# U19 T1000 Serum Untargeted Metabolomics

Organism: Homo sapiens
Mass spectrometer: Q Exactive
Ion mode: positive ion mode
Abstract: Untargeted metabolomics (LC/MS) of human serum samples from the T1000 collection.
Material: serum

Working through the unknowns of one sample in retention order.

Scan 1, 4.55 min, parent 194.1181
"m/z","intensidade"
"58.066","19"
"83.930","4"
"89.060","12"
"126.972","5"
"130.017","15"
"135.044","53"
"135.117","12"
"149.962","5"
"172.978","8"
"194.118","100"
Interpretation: Best ion formula, uncertain: C11H16NO2+.
Possible structures (probability): (3-carboxyphenyl)methyl-trimethylazanium, C[N+](C)(C)Cc1cccc(C(=O)O)c1 as [M]+ (34%); (4-carboxyphenyl)methyl-trimethylazanium, C[N+](C)(C)Cc1ccc(C(=O)O)cc1 as [M]+ (12%); 1,3-Benzodioxolylbutanamine, CCC(N)Cc1ccc2c(c1)OCO2 as [M+H]+ (5%); other (49%)
Fragment ions: 194.118 C11H16NO2+ precursor; 135.117 C10H15+ (loss of CHNO2); 135.044 C8H7O2+ (loss of C3H9N); 58.066 C3H8N+

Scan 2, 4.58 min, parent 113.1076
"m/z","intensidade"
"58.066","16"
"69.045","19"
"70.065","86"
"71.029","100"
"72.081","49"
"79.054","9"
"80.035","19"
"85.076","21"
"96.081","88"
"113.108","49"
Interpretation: Ion formula C6H13N2+; adduct and structure open.
Fragment ions: 113.108 C6H13N2+ precursor; 96.081 C6H10N+ (loss of NH3); 85.076 C4H9N2+ (loss of C2H4); 72.081 C4H10N+ (loss of C2H3N); 70.065 C4H8N+ (loss of C2H5N); 69.045 C3H5N2+ (loss of C3H8); 58.066 C3H8N+ (loss of C3H5N)

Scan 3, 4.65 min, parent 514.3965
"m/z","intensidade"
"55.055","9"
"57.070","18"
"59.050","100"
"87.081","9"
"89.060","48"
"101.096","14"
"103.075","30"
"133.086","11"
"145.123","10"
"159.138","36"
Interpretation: Best ion formula, uncertain: C25H56NO9+.
Fragment ions: 159.138 C9H19O2+; 145.123 C8H17O2+; 133.086 C6H13O3+; 103.075 C5H11O2+; 101.096 C6H13O+; 89.060 C4H9O2+; 87.081 C5H11O+; 59.050 C3H7O+; 57.070 C4H9+; 55.055 C4H7+

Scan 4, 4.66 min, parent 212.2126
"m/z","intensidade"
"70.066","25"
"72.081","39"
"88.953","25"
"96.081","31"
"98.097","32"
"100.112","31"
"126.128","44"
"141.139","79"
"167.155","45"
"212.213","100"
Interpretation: C12H26N3+; most likely C12H25N3 as [M+H]+. No structure assigned.
Fragment ions: 212.213 C12H26N3+ precursor; 167.155 C10H19N2+ (loss of C2H7N); 141.139 C8H17N2+ (loss of C4H9N); 126.128 C8H16N+ (loss of C4H10N2); 100.112 C6H14N+; 98.097 C6H12N+; 96.081 C6H10N+; 72.081 C4H10N+; 70.066 C4H8N+

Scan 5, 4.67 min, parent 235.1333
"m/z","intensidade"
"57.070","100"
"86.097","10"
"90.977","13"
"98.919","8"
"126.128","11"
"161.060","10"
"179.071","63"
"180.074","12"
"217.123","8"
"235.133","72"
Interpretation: Neutral losses: C4H8 to 179.071. By mass alone: 126.128 C8H16N+, 86.097 C5H12N+, 57.070 C4H9+. No confident formula. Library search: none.

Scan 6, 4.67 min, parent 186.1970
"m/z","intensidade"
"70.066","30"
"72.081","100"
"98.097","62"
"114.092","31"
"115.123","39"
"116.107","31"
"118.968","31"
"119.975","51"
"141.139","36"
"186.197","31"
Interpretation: C10H24N3+; most likely C10H23N3 as [M+H]+. No structure assigned.
Fragment ions: 186.197 C10H24N3+ precursor; 141.139 C8H17N2+ (loss of C2H7N); 115.123 C6H15N2+ (loss of C4H9N); 98.097 C6H12N+ (loss of C4H12N2); 72.081 C4H10N+; 70.066 C4H8N+

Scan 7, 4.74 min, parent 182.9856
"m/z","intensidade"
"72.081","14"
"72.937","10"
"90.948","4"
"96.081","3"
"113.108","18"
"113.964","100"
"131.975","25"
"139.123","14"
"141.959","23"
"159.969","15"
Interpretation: Reads as inorganic or metal-containing ion.

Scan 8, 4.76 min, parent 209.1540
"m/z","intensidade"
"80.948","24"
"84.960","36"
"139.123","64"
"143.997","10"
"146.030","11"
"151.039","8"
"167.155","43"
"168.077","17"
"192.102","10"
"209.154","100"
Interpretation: Best ion formula, uncertain: C13H21O2+. This spectrum alone may not be enough to confirm it. Much of the strong signal is not assigned to this ion.

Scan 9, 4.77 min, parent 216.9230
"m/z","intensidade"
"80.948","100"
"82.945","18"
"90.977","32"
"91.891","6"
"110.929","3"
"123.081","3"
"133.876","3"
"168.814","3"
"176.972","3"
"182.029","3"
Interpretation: Probably not a sample metabolite as such: salt cluster ion, C2O2ClF3Na3+.

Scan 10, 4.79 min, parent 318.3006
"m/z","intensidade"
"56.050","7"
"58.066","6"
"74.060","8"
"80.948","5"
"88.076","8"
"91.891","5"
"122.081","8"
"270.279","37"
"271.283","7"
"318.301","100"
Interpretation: [M+H]+ of C18H39NO3; a weak lead is N,N-bis(2-hydroxyethyl)tetradecan-1-amine oxide, CCCCCCCCCCCCCC[N+]([O-])(CCO)CCO or something close to it. Class: Organonitrogen compounds.
Possible structures for C18H39NO3 [M+H]+ (probability): N,N-bis(2-hydroxyethyl)tetradecan-1-amine oxide, CCCCCCCCCCCCCC[N+]([O-])(CCO)CCO (67%); other (33%)
Fragment ions: 318.301 C18H40NO3+ precursor; 270.279 C17H36NO+ (loss of CH4O2); 122.081 C4H12NO3+; 88.076 C4H10NO+; 74.060 C3H8NO+; 58.066 C3H8N+; 56.050 C3H6N+

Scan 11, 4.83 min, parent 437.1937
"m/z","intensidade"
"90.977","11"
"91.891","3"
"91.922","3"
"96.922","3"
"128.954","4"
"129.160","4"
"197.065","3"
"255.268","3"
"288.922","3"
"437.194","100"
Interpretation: Best ion formula, uncertain: C24H30NaO6+. A better scan would help confirm this.

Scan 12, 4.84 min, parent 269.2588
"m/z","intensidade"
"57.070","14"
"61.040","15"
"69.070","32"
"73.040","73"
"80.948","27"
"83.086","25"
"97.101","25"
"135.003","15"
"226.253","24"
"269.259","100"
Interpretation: C16H33N2O+; most likely C16H32N2O as [M+H]+. No structure assigned.
Fragment ions: 269.259 C16H33N2O+ precursor; 226.253 C15H32N+ (loss of HNCO); 97.101 C7H13+; 83.086 C6H11+; 73.040 C2H5N2O+; 69.070 C5H9+; 57.070 C4H9+

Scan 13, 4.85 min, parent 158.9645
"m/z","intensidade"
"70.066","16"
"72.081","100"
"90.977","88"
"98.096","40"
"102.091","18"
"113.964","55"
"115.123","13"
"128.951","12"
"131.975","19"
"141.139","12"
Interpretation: Reads as inorganic or metal-containing ion. A better scan would help confirm this.

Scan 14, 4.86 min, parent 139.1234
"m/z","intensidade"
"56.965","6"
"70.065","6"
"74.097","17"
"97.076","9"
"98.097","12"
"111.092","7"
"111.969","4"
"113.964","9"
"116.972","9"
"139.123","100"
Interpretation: Best ion formula, uncertain: C8H15N2+. Possibly formed in the source.
Fragment ions: 139.123 C8H15N2+ precursor; 111.092 C6H11N2+ (loss of C2H4); 98.097 C6H12N+ (loss of C2H3N); 97.076 C5H9N2+ (loss of C3H6); 74.097 C4H12N+ (loss of C4H3N); 70.065 C4H8N+ (loss of C4H7N)

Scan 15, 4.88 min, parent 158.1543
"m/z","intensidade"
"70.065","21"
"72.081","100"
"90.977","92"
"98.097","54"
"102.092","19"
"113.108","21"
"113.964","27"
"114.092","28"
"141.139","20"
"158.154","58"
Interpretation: C9H20NO+; most likely C9H19NO as [M+H]+. No structure assigned.
Possible structures for C9H19NO [M+H]+ (probability): N-(2-methylpropyl)pentanamide, CCCCC(=O)NCC(C)C (11%); 3-methyl-N-(2-methylpropyl)butanamide, CC(C)CNC(=O)CC(C)C (8%); N,N-dibutylformamide, CCCCN(C=O)CCCC (4%); other (77%)
Fragment ions: 158.154 C9H20NO+ precursor; 114.092 C6H12NO+ (loss of C3H8); 102.092 C5H12NO+ (loss of C4H8); 98.097 C6H12N+ (loss of C3H8O); 72.081 C4H10N+ (loss of C5H10O); 70.065 C4H8N+ (loss of C5H12O)

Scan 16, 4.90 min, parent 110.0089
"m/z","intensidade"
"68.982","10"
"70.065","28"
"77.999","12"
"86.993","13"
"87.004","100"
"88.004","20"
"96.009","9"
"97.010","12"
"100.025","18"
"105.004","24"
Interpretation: Probably not a sample metabolite as such: magnesium adduct ion, MgC3H4NO2+.

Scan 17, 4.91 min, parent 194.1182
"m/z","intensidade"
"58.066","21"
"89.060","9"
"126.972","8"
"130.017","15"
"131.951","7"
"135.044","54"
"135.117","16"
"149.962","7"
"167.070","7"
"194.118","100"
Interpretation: Best ion formula, uncertain: C11H16NO2+.
Possible structures (probability): (3-carboxyphenyl)methyl-trimethylazanium, C[N+](C)(C)Cc1cccc(C(=O)O)c1 as [M]+ (34%); (4-carboxyphenyl)methyl-trimethylazanium, C[N+](C)(C)Cc1ccc(C(=O)O)cc1 as [M]+ (12%); 1,3-Benzodioxolylbutanamine, CCC(N)Cc1ccc2c(c1)OCO2 as [M+H]+ (5%); other (49%)
Fragment ions: 194.118 C11H16NO2+ precursor; 135.117 C10H15+ (loss of CHNO2); 135.044 C8H7O2+ (loss of C3H9N); 58.066 C3H8N+

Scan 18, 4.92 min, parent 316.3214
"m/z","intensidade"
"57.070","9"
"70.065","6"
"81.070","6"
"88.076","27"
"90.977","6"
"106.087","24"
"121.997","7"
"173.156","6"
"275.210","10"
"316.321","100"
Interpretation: Ion formula C19H42NO2+; adduct and structure open.
Possible structures (probability): Methyl stearate, CCCCCCCCCCCCCCCCCC(=O)OC as [M+NH4]+ (30%); 2-[2-hydroxyethyl(pentadecyl)amino]ethanol, CCCCCCCCCCCCCCCN(CCO)CCO as [M+H]+ (17%); FA 19:0, CCCCCCCCCCCCCCCCCCC(=O)O as [M+NH4]+ (17%); other (36%)
Fragment ions: 316.321 C19H42NO2+ precursor; 106.087 C4H12NO2+; 88.076 C4H10NO+; 81.070 C6H9+; 70.065 C4H8N+; 57.070 C4H9+

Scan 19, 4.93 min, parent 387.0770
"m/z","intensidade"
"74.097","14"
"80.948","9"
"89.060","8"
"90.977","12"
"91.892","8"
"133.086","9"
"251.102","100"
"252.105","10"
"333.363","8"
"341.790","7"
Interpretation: By mass alone: 133.086 C6H13O3+, 89.060 C4H9O2+, 74.097 C4H12N+. No confident formula. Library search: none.

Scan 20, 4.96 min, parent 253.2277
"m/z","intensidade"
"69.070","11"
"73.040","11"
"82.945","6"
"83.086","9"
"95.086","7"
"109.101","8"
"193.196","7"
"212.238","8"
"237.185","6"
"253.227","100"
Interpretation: Best ion formula, uncertain: C15H29N2O+.
Fragment ions: 253.227 C15H29N2O+ precursor; 193.196 C14H25+ (loss of CH4N2O); 109.101 C8H13+; 95.086 C7H11+; 83.086 C6H11+; 73.040 C2H5N2O+; 69.070 C5H9+

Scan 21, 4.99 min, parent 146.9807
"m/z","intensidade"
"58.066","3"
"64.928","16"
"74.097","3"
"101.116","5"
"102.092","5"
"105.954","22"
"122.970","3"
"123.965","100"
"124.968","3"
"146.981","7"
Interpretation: Reads as inorganic or metal-containing ion.

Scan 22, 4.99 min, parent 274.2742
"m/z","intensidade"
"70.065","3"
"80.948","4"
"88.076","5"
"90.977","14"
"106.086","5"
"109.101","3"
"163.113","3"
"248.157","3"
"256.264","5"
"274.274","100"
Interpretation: Ion formula C16H36NO2+; adduct and structure open.

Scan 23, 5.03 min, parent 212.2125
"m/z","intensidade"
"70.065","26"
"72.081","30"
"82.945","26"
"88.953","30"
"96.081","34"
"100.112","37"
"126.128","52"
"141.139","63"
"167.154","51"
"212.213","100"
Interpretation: C12H26N3+; most likely C12H25N3 as [M+H]+. No structure assigned.
Fragment ions: 212.213 C12H26N3+ precursor; 167.154 C10H19N2+ (loss of C2H7N); 141.139 C8H17N2+ (loss of C4H9N); 126.128 C8H16N+ (loss of C4H10N2); 100.112 C6H14N+; 96.081 C6H10N+; 72.081 C4H10N+; 70.065 C4H8N+

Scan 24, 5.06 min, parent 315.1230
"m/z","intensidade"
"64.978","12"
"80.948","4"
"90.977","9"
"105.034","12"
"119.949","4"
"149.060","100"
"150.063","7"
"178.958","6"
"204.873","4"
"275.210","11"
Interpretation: [M+H]+ of C18H18O5, probably Diethylene glycol dibenzoate, O=C(OCCOCCOC(=O)c1ccccc1)c1ccccc1.
Possible structures for C18H18O5 [M+H]+ (probability): Diethylene glycol dibenzoate, O=C(OCCOCCOC(=O)c1ccccc1)c1ccccc1 (86%); other (14%)
Fragment ions: 149.060 C9H9O2+ (*CCOC(=O)c1ccccc1); 105.034 C7H5O+ benzoyl

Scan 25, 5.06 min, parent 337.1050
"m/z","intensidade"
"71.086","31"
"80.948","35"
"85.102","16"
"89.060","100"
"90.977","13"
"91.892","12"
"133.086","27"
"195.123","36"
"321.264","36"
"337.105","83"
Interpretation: Best ion formula, uncertain: C18H18NaO5+. This ion alone may not settle the call.
Fragment ions: 337.105 C18H18NaO5+ precursor; 85.102 C6H13+; 71.086 C5H11+

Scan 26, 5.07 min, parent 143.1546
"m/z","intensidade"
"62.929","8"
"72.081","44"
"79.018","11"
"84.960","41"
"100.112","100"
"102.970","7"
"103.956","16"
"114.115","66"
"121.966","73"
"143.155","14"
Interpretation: C8H19N2+; most likely C8H18N2 as [M+H]+. No structure assigned.
Fragment ions: 143.155 C8H19N2+ precursor; 100.112 C6H14N+ (loss of C2H5N); 72.081 C4H10N+ (loss of C4H9N)

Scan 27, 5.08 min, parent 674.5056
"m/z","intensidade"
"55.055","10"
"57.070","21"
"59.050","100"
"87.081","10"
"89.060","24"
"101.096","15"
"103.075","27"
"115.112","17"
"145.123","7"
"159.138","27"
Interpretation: C33H72NO12+; most likely C33H68O12 as [M+NH4]+. No structure assigned. Class: Organooxygen compounds.
Fragment ions: 159.138 C9H19O2+; 145.123 C8H17O2+; 115.112 C7H15O+; 103.075 C5H11O2+; 101.096 C6H13O+; 89.060 C4H9O2+; 87.081 C5H11O+; 59.050 C3H7O+; 57.070 C4H9+; 55.055 C4H7+

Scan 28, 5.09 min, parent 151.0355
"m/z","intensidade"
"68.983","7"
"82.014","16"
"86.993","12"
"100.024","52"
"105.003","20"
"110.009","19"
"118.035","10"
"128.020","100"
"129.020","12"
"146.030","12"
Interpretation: Probably not a sample metabolite as such: magnesium adduct ion, MgC5H7N2O2+.

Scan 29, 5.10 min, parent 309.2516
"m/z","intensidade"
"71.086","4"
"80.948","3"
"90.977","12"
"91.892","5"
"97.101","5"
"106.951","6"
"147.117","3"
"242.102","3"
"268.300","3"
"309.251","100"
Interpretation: Best ion formula, uncertain: C16H34N2NaO2+. This ion alone may not settle the call.

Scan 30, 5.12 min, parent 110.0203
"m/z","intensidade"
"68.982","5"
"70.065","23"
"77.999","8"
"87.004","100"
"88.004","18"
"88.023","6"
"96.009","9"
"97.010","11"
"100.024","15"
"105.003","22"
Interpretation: Probably not a sample metabolite as such: magnesium adduct ion, MgC2H4N3O+.

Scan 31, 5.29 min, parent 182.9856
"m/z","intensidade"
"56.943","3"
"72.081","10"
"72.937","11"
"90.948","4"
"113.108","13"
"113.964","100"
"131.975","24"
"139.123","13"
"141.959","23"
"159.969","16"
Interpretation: Reads as inorganic or metal-containing ion.

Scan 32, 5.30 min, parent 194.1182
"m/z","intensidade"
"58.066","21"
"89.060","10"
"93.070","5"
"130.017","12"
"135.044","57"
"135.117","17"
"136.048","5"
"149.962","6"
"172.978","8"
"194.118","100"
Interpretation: Best ion formula, uncertain: C11H16NO2+.
Possible structures (probability): (3-carboxyphenyl)methyl-trimethylazanium, C[N+](C)(C)Cc1cccc(C(=O)O)c1 as [M]+ (34%); (4-carboxyphenyl)methyl-trimethylazanium, C[N+](C)(C)Cc1ccc(C(=O)O)cc1 as [M]+ (12%); 1,3-Benzodioxolylbutanamine, CCC(N)Cc1ccc2c(c1)OCO2 as [M+H]+ (5%); other (49%)
Fragment ions: 194.118 C11H16NO2+ precursor; 135.117 C10H15+ (loss of CHNO2); 135.044 C8H7O2+ (loss of C3H9N); 93.070 C7H9+; 58.066 C3H8N+

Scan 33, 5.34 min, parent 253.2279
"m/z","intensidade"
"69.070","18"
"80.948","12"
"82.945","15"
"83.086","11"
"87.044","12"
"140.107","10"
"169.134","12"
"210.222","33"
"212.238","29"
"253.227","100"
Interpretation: Best ion formula, uncertain: C15H29N2O+. A better scan would help confirm this.

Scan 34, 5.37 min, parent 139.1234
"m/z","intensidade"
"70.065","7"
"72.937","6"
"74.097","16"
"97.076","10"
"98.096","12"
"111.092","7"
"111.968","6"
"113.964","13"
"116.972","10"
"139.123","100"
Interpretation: Best ion formula, uncertain: C8H15N2+. A better scan would help confirm this.
Fragment ions: 139.123 C8H15N2+ precursor; 111.092 C6H11N2+ (loss of C2H4); 98.096 C6H12N+ (loss of C2H3N); 97.076 C5H9N2+ (loss of C3H6); 74.097 C4H12N+ (loss of C4H3N); 70.065 C4H8N+ (loss of C4H7N)
